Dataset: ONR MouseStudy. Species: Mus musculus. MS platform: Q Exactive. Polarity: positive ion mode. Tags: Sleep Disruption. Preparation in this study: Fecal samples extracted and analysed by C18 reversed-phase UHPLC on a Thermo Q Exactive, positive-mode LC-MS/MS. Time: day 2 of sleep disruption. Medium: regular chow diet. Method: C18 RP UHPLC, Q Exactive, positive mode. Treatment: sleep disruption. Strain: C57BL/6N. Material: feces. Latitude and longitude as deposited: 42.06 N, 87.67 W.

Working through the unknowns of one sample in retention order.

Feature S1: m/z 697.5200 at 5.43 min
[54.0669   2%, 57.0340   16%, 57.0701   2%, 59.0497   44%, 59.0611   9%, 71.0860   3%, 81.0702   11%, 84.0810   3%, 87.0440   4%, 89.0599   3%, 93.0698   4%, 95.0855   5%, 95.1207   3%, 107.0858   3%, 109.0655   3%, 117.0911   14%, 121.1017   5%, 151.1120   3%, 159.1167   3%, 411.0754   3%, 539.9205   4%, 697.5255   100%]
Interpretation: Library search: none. No formula scored well. Fragments with one fitting formula: 159.1167 C12H15+, 121.1017 C9H13+, 109.0655 C7H9O+, 107.0858 C8H11+, 95.0855 C7H11+, 93.0698 C7H9+, 89.0599 C4H9O2+, 87.0440 C4H7O2+, 84.0810 C5H10N+, 81.0702 C6H9+, 71.0860 C5H11+, 59.0611 C2H7N2+, 59.0497 C3H7O+, 57.0340 C3H5O+.

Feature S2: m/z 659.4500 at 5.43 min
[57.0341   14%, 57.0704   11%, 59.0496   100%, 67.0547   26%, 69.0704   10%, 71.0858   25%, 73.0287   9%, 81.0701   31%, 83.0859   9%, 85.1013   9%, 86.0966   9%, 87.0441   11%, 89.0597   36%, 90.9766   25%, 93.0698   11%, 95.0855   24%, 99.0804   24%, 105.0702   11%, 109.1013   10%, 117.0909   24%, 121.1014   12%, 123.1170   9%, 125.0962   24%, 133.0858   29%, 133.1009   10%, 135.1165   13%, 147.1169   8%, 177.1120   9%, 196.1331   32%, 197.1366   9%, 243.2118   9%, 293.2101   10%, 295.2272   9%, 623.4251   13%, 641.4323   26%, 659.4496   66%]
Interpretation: Best ion formula, uncertain: C37H64NaO8+. This ion alone may not settle the call. (p = 0.70).
Annotated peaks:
- 57.0341: C3H5O+
- 57.0704: C4H9+
- 59.0496: C3H7O+
- 67.0547: C5H7+
- 69.0704: C5H9+
- 71.0858: C5H11+
- 73.0287: C3H5O2+
- 81.0701: C6H9+
- 83.0859: C6H11+
- 85.1013: C6H13+
- 87.0441: C4H7O2+
- 93.0698: C7H9+
- 95.0855: C7H11+
- 99.0804: C6H11O+
- 105.0702: C8H9+
- 109.1013: C8H13+
- 117.0909: C6H13O2+
- 121.1014: C9H13+
- 123.1170: C9H15+
- 125.0962: C8H13O+
- 133.1009: C10H13+
- 135.1165: C10H15+
- 147.1169: C11H15+
- 243.2118: C18H27+
- 295.2272: C18H31O3+
- 659.4496: precursor

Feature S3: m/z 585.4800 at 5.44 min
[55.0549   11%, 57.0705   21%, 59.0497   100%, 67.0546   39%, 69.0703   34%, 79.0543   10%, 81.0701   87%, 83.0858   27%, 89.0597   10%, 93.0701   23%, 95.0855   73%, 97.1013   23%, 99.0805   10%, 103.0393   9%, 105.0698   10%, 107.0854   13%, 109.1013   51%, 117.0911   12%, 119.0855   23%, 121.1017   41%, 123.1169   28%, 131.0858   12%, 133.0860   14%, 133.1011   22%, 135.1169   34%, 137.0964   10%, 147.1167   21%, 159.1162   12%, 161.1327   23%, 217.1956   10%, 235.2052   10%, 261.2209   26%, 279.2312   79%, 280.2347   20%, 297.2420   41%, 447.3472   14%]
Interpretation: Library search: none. No formula scored well. Fragments with one fitting formula: 161.1327 C12H17+, 147.1167 C11H15+, 135.1169 C10H15+, 133.1011 C10H13+, 131.0858 C10H11+, 123.1169 C9H15+, 121.1017 C9H13+, 119.0855 C9H11+, 109.1013 C8H13+, 107.0854 C8H11+, 105.0698 C8H9+, 103.0393 C4H7O3+, 97.1013 C7H13+, 95.0855 C7H11+, 93.0701 C7H9+, 89.0597 C4H9O2+, 83.0858 C6H11+, 81.0701 C6H9+, 79.0543 C6H7+, 69.0703 C5H9+, 67.0546 C5H7+, 59.0497 C3H7O+, 57.0705 C4H9+, 55.0549 C4H7+.

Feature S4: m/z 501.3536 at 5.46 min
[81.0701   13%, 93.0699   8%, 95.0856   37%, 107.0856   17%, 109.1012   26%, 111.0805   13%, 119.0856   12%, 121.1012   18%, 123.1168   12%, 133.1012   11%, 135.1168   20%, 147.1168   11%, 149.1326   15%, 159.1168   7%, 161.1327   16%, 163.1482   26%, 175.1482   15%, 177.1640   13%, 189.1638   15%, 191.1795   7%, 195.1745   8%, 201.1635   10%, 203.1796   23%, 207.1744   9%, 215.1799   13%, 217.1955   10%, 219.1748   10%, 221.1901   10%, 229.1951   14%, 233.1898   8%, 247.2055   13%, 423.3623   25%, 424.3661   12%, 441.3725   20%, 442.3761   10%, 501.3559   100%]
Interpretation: Best ion formula, uncertain: C29H50NaO5+. (p = 0.50).
Annotated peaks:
- 81.0701: C6H9+
- 93.0699: C7H9+
- 95.0856: C7H11+
- 107.0856: C8H11+
- 109.1012: C8H13+
- 111.0805: C7H11O+
- 119.0856: C9H11+
- 121.1012: C9H13+
- 123.1168: C9H15+
- 133.1012: C10H13+
- 135.1168: C10H15+
- 147.1168: C11H15+
- 149.1326: C11H17+
- 159.1168: C12H15+
- 161.1327: C12H17+
- 163.1482: C12H19+
- 175.1482: C13H19+
- 177.1640: C13H21+
- 189.1638: C14H21+
- 191.1795: C14H23+
- 195.1745: C13H23O+
- 201.1635: C15H21+
- 203.1796: C15H23+
- 207.1744: C14H23O+
- 215.1799: C16H23+
- 217.1955: C16H25+
- 219.1748: C15H23O+
- 221.1901: C15H25O+
- 229.1951: C17H25+
- 233.1898: C16H25O+
- 247.2055: C17H27O+
- 423.3623: C28H48NaO+ loss of CH2O4
- 501.3559: precursor

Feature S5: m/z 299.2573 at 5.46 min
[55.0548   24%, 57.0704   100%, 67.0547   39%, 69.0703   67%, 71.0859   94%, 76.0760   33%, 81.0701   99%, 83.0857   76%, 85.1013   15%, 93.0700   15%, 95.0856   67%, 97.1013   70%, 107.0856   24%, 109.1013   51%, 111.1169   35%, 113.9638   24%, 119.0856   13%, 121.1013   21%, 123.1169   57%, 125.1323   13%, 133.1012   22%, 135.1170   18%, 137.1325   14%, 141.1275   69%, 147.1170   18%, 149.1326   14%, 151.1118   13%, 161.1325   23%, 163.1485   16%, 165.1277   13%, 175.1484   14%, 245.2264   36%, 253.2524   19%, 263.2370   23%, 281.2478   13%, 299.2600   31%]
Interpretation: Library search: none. No formula scored well. Mass differences fit H2O to 281.2478, 2 H2O to 263.2370, CH2O2 to 253.2524, 3 H2O to 245.2264. Fragments with one fitting formula: 137.1325 C10H17+, 125.1323 C9H17+, 123.1169 C9H15+, 111.1169 C8H15+, 109.1013 C8H13+, 97.1013 C7H13+, 95.0856 C7H11+, 93.0700 C7H9+, 85.1013 C6H13+, 83.0857 C6H11+, 81.0701 C6H9+, 76.0760 C3H10NO+, 71.0859 C5H11+, 69.0703 C5H9+, 67.0547 C5H7+, 57.0704 C4H9+, 55.0548 C4H7+.

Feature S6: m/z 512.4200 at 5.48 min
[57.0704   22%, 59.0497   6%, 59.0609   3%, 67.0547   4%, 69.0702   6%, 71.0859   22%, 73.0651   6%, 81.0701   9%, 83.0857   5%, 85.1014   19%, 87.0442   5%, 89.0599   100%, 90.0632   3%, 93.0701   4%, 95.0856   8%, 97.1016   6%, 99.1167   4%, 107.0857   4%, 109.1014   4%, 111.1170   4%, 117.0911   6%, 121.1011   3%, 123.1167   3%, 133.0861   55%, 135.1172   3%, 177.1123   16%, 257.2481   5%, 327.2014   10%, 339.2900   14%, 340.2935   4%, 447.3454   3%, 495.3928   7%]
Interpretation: [M+NH4]+ of C26H54O8; a weak lead is Dodecylheptaglycol, CCCCCCCCCCCCOCCOCCOCCOCCOCCOCCOCCO or something close to it. Likely class: Organooxygen compounds. (p = 0.52).
Candidates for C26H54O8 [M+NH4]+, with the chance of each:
- 0.52 Dodecylheptaglycol, CCCCCCCCCCCCOCCOCCOCCOCCOCCOCCOCCO
- 0.48 something else
Annotated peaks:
- 57.0704: C4H9+
- 59.0497: C3H7O+
- 67.0547: C5H7+
- 69.0702: C5H9+
- 71.0859: C5H11+
- 73.0651: C4H9O+
- 81.0701: C6H9+
- 83.0857: C6H11+
- 85.1014: C6H13+
- 87.0442: C4H7O2+
- 89.0599: C4H9O2+
- 93.0701: C7H9+
- 95.0856: C7H11+
- 97.1016: C7H13+
- 117.0911: C6H13O2+
- 133.0861: C6H13O3+
- 177.1123: C8H17O4+
- 257.2481: C16H33O2+
- 327.2014: C14H31O8+
- 495.3928: C26H55O8+ loss of NH3

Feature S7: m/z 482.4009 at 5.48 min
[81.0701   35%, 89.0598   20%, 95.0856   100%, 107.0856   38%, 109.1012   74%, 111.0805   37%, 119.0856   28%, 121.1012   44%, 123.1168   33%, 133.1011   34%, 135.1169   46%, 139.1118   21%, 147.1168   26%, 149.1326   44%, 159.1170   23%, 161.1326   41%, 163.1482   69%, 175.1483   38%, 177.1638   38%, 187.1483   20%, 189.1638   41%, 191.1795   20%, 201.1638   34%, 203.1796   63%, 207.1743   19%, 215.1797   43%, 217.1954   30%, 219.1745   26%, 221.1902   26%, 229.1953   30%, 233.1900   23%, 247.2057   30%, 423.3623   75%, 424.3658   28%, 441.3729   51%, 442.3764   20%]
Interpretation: Best ion formula, uncertain: C25H56NO7+. Likely class: Organooxygen compounds. This scan alone may not settle the call. (p = 0.87).
Annotated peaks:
- 81.0701: C6H9+
- 95.0856: C7H11+
- 107.0856: C8H11+
- 109.1012: C8H13+
- 111.0805: C7H11O+
- 119.0856: C9H11+
- 121.1012: C9H13+
- 123.1168: C9H15+
- 133.1011: C10H13+
- 135.1169: C10H15+
- 139.1118: C9H15O+
- 147.1168: C11H15+
- 149.1326: C11H17+
- 159.1170: C12H15+
- 161.1326: C12H17+
- 163.1482: C12H19+
- 175.1483: C13H19+
- 177.1638: C13H21+
- 187.1483: C14H19+
- 189.1638: C14H21+
- 191.1795: C14H23+
- 201.1638: C15H21+
- 203.1796: C15H23+
- 207.1743: C14H23O+
- 215.1797: C16H23+
- 217.1954: C16H25+
- 219.1745: C15H23O+
- 221.1902: C15H25O+
- 229.1953: C17H25+
- 233.1900: C16H25O+
- 247.2057: C17H27O+

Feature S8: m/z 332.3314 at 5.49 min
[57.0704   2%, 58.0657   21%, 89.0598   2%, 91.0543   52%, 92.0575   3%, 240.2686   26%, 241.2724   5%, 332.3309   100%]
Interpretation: Likely Benzyl-dimethyl-tetradecylammonium, CCCCCCCCCCCCCC[N+](C)(C)Cc1ccccc1 or a close isomer (C23H42N, [M]+). Likely class: Benzene and substituted derivatives. (p = 0.82).
Candidates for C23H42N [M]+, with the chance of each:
- 0.82 Benzyl-dimethyl-tetradecylammonium, CCCCCCCCCCCCCC[N+](C)(C)Cc1ccccc1
- 0.18 something else
Annotated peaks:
- 57.0704: C4H9+
- 58.0657: C3H8N+
- 91.0543: C7H7+
- 240.2686: C16H34N+ loss of C7H8
- 332.3309: precursor
